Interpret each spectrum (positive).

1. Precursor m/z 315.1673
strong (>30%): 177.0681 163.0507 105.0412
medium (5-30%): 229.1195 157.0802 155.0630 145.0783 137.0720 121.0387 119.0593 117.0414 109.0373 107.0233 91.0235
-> Not annotated. tR 0.4 min.

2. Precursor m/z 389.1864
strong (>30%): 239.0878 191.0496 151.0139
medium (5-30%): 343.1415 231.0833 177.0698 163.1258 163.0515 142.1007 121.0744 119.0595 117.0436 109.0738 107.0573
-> No annotation. tR 0.8 min.

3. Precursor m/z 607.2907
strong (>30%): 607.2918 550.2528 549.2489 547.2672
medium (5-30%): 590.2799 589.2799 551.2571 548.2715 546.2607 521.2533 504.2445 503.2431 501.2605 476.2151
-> Losses from the precursor: H2O to 589.2799, C2H4O2 to 547.2672. Tentative formulas, best first: C34H38F3N4O3+, score 0.19. tR 3.9 min.

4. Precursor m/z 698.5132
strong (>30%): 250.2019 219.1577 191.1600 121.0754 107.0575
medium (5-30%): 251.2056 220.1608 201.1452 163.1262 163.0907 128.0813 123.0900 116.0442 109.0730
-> Small ions: 128.0813 C5H10N3O+. tR 7.2 min.

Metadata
Source: Moorena bouillonii
Instrument: impact HD
Study design: Crude extracts of field-collected -cultured Moorena bouillonii and related Lyngbya cyanobacteria from many tropical sites were profiled by LC-MS/MS for molecular networking. Samples include QC and analysis blanks; sites include shrimp-associated and non-associated collections.
Run details: shrimp association: shrimp; setting: Saipan; material: cyanobacterial biomass; extract: dichloromethane-methanol (2:1); latitude and longitude as deposited: 15.16 N, 145.76 E
Title: Moorena bouillonii extracts
